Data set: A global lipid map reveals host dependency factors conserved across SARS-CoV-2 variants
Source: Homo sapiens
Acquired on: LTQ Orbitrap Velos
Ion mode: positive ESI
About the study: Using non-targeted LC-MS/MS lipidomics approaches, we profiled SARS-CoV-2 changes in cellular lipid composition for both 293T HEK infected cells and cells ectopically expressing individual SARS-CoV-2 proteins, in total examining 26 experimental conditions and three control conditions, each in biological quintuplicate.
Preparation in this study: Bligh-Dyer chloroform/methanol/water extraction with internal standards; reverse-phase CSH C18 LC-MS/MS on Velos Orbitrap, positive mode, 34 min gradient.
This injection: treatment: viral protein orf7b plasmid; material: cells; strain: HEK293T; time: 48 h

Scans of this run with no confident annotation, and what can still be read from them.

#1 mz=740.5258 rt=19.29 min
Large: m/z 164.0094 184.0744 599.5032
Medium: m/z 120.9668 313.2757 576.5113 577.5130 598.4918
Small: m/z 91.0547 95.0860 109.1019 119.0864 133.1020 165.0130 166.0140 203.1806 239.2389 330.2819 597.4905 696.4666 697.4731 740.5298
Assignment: The ion is C41H75NO8P+.

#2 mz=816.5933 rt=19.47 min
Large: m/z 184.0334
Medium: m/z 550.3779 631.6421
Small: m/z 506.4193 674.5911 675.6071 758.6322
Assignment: Tentative composition C48H83NO7P+. A better scan would help confirm this. Some main peaks are unassigned, so the spectrum may be mixed.

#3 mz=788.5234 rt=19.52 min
Large: m/z 164.0091 [C2H8NNaO4P+] 647.5042 [C41H68NaO4+]
Medium: m/z 120.9667 625.5223 [C41H69O4+]
Small: m/z 145.9984 184.0743 339.2910 [C21H39O3+] 441.2398 463.2241 [C23H37NaO6P+] 665.5145 745.4813 [C41H71NaO8P+ (C2H5N lost)] 788.5226 [C43H76NNaO8P+ (precursor)]
Assignment: Tentative composition C43H76NNaO8P+.

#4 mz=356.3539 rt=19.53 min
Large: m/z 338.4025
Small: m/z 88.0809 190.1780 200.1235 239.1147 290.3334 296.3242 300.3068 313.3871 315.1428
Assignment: The ion is C22H46NO2+. Some main peaks are unassigned, so the spectrum may be mixed.

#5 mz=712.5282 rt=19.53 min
Large: m/z 146.9825 [C2H5NaO4P+] 653.4550 [C35H67NaO7P+ (C3H9N lost)]
Medium: m/z 164.0092 [C2H8NNaO4P+] 279.2696 [C19H35O+] 507.4795 [C33H63O3+]
Small: m/z 95.0860 [C7H11+] 97.0652 [C6H9O+] 97.1017 109.1017 [C8H13+] 120.9667 121.1018 [C9H13+] 123.1174 135.1175 367.3337 399.3598 529.4617 [C33H62NaO3+] 549.4900 571.4725 669.4513 712.5298 [C38H76NNaO7P+ (precursor)]
Assignment: Likely the lipid PC O-30:1 (C38H76NO7P, [M+Na]+).

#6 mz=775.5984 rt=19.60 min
Large: m/z 146.9826 592.5325 [C37H70NO4+]
Medium: m/z 570.5505 [C38H70N2O+•] 716.5255 [C39H75NO8P+ (C3H9N lost)]
Small: m/z 474.2994 [C24H45NO6P+] 775.5991 [C42H84N2O8P+ (precursor)]
Assignment: The ion is C42H84N2O8P+. A better scan would help confirm this.

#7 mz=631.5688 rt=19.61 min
Large: m/z 95.0860 [C7H11+] 341.3068 [C21H41O3+] 631.5695 [C41H75O4+ (precursor)]
Medium: m/z 97.0653 [C6H9O+] 97.1016 [C7H13+] 109.1018 [C8H13+] 121.1019 [C9H13+] 123.1175 [C9H15+] 161.1335 [C12H17+]
Small: m/z 93.0704 [C7H9+] 107.0861 [C8H11+] 111.1174 [C8H15+] 119.0861 [C9H11+] 133.1018 [C10H13+] 135.1175 [C10H15+] 137.1333 [C10H17+] 147.1177 [C11H15+] 151.1489 [C11H19+] 175.1491 [C13H19+] 267.2698 [C18H35O+] 273.2592 [C20H33+] 395.3177 [C24H43O4+]
Assignment: Ion C41H75O4+, likely [M+H-H2O]+ of C41H76O5; structure open.

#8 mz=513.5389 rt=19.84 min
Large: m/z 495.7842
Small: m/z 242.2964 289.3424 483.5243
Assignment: Likely inorganic or metal-containing ion.

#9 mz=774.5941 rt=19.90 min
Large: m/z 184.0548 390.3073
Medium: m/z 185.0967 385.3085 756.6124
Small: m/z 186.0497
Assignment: Tentative composition C46H80NO8+. A better scan would help confirm this. Some main peaks are unassigned, so the spectrum may be mixed.

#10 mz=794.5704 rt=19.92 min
Large: m/z 146.9827 [C2H5NaO4P+] 184.0744
Medium: m/z 185.0780 589.5225 [C38H69O4+] 611.5044 735.4976 [C40H73NaO8P+ (C3H9N lost)]
Small: m/z 186.0788 794.5817
Assignment: Tentative composition C43H82NNaO8P+. Likely class: Glycerophospholipids.

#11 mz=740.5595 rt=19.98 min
Large: m/z 146.9825 [C2H5NaO4P+] 535.5112 [C35H67O3+] 681.4863 [C37H71NaO7P+ (C3H9N lost)]
Medium: m/z 557.4932 [C35H66NaO3+]
Small: m/z 740.5595 [C40H80NNaO7P+ (precursor)]
Assignment: Tentatively the lipid PC O-32:1 (C40H80NO7P, [M+Na]+).

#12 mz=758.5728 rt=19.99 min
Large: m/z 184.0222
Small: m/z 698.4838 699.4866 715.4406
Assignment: The ion is C42H81NO8P+.

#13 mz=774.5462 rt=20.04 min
Large: m/z 390.3146 [C21H45NO3P+]
Medium: m/z 385.3077
Small: m/z 184.0611 [C8H10NO4+] 756.5623
Assignment: Tentative composition C45H77NO7P+. A better scan would help confirm this.

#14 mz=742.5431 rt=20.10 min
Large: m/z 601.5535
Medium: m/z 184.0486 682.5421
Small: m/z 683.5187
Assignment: Tentative composition C41H77NO8P+. A better scan would help confirm this.

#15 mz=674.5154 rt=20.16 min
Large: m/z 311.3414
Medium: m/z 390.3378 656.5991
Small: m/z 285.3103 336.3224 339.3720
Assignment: Tentative composition C37H73NO7P+. Some main peaks are unassigned, so the spectrum may be mixed.

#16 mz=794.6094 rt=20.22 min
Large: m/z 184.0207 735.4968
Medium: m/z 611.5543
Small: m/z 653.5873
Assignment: Tentative composition C46H85NO7P+. A better scan would help confirm this. Some main peaks are unassigned, so the spectrum may be mixed.

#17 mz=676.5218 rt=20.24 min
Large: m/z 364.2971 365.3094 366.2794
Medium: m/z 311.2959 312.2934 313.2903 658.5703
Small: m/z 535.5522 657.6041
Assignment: Tentative composition C37H73NO7P+. The selected precursor is its M+2 isotope peak.

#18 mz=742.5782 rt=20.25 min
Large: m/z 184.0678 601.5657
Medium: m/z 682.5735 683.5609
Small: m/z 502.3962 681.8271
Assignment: Tentative composition C42H81NO7P+. A better scan would help confirm this.

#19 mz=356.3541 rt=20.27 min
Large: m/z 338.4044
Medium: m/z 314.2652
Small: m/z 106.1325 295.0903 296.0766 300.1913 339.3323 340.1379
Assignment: The ion is C22H46NO2+. Some main peaks are unassigned, so the spectrum may be mixed.

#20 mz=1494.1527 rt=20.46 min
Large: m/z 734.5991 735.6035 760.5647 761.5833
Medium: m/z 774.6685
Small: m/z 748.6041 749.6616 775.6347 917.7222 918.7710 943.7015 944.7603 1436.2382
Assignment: Tentative composition C80H164N2NaO16P2+. This ion alone may not settle the call. Some main peaks are unassigned, so the spectrum may be mixed.

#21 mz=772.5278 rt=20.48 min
Large: m/z 184.0743
Medium: m/z 120.9667 164.0092 [C2H8NNaO4P+]
Small: m/z 95.0860 145.9985 185.0778 279.2697 [C19H35O+] 489.2401 [C25H39NaO6P+] 609.5276 631.5092 [C41H68NaO3+] 729.4866 [C41H71NaO7P+ (C2H5N lost)]
Assignment: Tentative composition C43H76NNaO7P+.

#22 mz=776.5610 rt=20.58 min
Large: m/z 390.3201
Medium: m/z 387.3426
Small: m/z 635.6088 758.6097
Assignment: The ion is C45H79NO7P+. A better scan would help confirm this.
